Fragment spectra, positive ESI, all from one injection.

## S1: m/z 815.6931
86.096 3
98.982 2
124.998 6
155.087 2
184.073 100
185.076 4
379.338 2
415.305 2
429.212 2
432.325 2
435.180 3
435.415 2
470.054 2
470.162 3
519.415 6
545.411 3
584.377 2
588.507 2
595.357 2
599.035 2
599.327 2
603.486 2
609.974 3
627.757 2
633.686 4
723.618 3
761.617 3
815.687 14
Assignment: C47H96N2O6P+; most likely C47H95N2O6P as [M+H]+. No structure assigned. (p = 0.84). tR 1420 s. Collision energy 15.
Annotated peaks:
  519.415 C29H60O5P+
  633.686 C44H89O+
  815.687 C47H96N2O6P+ (precursor)

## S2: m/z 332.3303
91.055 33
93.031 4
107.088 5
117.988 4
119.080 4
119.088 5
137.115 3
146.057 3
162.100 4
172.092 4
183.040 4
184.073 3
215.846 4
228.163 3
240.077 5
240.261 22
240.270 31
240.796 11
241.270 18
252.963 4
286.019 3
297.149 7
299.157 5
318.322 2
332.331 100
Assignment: [M]+ of C23H42N; a weak lead is Benzyl-dimethyl-tetradecylammonium, CCCCCCCCCCCCCC[N+](C)(C)Cc1ccccc1 or something close to it. tR 1422 s. Collision energy 15.

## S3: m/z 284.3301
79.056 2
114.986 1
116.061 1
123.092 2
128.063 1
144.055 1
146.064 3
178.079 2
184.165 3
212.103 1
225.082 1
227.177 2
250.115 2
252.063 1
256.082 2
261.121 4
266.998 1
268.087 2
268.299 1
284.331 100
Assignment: Ion formula probably C19H42N+. A better scan would help confirm this. tR 1422 s. Collision energy 15.

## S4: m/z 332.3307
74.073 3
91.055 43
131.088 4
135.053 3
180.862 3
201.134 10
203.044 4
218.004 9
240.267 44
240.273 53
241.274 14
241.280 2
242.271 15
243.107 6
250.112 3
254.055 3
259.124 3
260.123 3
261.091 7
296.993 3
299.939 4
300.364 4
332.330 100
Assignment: Ion formula C23H42N+; adduct and structure open. tR 1411 s. Collision energy 15.

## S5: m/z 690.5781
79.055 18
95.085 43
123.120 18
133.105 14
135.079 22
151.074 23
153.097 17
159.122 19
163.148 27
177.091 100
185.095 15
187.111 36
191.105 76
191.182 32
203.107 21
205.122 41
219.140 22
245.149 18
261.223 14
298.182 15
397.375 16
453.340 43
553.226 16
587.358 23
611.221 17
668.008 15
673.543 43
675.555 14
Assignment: Low-mass fragments fit 163.148 C12H19+, 79.055 C6H7+. tR 1414 s. Collision energy 15.

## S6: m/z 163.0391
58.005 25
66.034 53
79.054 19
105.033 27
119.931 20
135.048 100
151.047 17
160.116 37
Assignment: Ion formula C9H7O3+; adduct and structure open. A better scan would help confirm this. tR 1417 s. Collision energy 15.

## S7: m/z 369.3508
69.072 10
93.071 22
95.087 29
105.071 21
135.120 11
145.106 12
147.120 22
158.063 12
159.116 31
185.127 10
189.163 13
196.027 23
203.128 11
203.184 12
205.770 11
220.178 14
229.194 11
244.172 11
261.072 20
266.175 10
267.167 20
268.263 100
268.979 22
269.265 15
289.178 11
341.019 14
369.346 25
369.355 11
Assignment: Ion formula probably C27H45+. This spectrum alone may not be enough to confirm it. Much of the strong signal is not assigned to this ion. tR 1425 s. Collision energy 15.

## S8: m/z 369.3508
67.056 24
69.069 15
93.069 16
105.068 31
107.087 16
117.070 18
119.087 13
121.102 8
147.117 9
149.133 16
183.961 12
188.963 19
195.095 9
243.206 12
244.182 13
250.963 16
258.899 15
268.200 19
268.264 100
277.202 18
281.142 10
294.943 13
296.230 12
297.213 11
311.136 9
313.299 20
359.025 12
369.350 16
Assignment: Ion formula probably C27H45+. This spectrum alone may not be enough to confirm it. Much of the strong signal is not assigned to this ion. tR 1425 s. Collision energy 15.

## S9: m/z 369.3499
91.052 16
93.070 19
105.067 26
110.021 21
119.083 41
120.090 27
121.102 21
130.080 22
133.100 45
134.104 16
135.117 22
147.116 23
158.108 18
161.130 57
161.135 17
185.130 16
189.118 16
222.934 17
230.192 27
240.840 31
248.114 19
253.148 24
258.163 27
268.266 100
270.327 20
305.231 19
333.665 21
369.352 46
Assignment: Ion formula probably C27H45+. This spectrum alone may not be enough to confirm it. Much of the strong signal is not assigned to this ion. tR 1414 s. Collision energy 15.

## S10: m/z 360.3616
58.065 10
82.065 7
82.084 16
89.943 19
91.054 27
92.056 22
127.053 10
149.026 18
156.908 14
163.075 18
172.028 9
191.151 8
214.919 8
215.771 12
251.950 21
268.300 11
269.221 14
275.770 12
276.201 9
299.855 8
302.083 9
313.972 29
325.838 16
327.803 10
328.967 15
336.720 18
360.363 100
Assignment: Ion formula probably C25H46N+. Much of the strong signal is not assigned to this ion. tR 1410 s. Collision energy 15.

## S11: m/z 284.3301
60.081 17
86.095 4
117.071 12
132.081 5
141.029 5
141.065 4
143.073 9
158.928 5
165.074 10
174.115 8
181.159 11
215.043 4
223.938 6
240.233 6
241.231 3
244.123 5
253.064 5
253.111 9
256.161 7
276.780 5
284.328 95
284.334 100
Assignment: Ion formula probably C19H42N+. A better scan would help confirm this. tR 1422 s. Collision energy 15.

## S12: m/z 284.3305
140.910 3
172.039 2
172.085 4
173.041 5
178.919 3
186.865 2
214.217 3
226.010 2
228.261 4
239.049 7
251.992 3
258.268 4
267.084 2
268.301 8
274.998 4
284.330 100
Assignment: Ion formula probably C19H42N+. tR 1411 s. Collision energy 15.

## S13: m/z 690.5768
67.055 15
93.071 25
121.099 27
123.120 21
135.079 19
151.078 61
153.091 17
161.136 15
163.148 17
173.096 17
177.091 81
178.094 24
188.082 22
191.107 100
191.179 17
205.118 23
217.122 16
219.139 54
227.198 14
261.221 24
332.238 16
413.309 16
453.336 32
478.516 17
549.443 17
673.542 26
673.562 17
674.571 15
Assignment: Low-mass fragments fit 163.148 C12H19+, 93.071 C7H9+, 67.055 C5H7+. tR 1424 s. Collision energy 15.

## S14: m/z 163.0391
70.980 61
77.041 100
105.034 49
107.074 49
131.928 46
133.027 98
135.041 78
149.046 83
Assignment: Ion formula probably C9H7O3+. Much of the strong signal is not assigned to this ion. tR 1418 s. Collision energy 15.

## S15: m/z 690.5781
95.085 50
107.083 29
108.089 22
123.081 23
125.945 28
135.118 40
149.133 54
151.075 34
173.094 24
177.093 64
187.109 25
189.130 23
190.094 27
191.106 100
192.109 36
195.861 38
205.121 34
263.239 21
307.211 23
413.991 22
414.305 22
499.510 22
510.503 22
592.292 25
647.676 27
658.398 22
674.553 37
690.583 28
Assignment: Low-mass fragments fit 149.133 C11H17+. tR 1413 s. Collision energy 15.

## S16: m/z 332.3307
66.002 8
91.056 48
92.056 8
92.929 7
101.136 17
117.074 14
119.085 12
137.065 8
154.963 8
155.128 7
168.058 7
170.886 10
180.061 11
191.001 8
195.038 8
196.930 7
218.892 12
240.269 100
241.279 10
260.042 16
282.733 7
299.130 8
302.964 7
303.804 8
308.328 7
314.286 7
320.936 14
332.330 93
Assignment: [M]+ of C23H42N; a weak lead is Benzyl-dimethyl-tetradecylammonium, CCCCCCCCCCCCCC[N+](C)(C)Cc1ccccc1 or something close to it. Likely class: Benzene and substituted derivatives. (p = 0.62). tR 1411 s. Collision energy 15.
Annotated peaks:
  91.056 C7H7+
  119.085 C9H11+
  240.269 C16H34N+
  332.330 C23H42N+ (precursor)
Chance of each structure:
  Benzyl-dimethyl-tetradecylammonium, CCCCCCCCCCCCCC[N+](C)(C)Cc1ccccc1 as [M]+ 62%
  N-benzylhexadecan-1-amine, CCCCCCCCCCCCCCCCNCc1ccccc1 as [M+H]+ 6%
  Piptamine(antibiotic), CCCCCCCCCCCCCCCN(C)Cc1ccccc1 as [M+H]+ 6%
  something else 26%

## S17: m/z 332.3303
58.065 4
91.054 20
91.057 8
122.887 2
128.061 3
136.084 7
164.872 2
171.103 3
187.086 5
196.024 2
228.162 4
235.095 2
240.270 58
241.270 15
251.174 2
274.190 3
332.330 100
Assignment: [M]+ of C23H42N; a weak lead is Benzyl-dimethyl-tetradecylammonium, CCCCCCCCCCCCCC[N+](C)(C)Cc1ccccc1 or something close to it. Likely class: Benzene and substituted derivatives. A better scan would help confirm this. (p = 0.55). tR 1422 s. Collision energy 15.
Annotated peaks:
  58.065 C3H8N+
  91.054 C7H7+
  240.270 C16H34N+
  332.330 C23H42N+ (precursor)
Chance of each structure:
  Benzyl-dimethyl-tetradecylammonium, CCCCCCCCCCCCCC[N+](C)(C)Cc1ccccc1 as [M]+ 55%
  Piptamine(antibiotic), CCCCCCCCCCCCCCCN(C)Cc1ccccc1 as [M+H]+ 5%
  N-benzylhexadecan-1-amine, CCCCCCCCCCCCCCCCNCc1ccccc1 as [M+H]+ 5%
  something else 35%

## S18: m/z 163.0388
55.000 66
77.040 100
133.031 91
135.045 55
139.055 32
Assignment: C9H7O3+; most likely C9H6O3 as [M+H]+. No structure assigned. tR 1428 s. Collision energy 15.

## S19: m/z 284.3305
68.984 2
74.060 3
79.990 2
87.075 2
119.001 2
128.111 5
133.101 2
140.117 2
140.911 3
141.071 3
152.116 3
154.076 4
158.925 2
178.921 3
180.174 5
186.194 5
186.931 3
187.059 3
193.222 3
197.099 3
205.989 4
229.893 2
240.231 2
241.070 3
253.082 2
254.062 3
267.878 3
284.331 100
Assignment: Ion formula probably C19H42N+. A better scan would help confirm this. tR 1411 s. Collision energy 15.

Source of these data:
Instrument: Waters SYNAPT G2-S
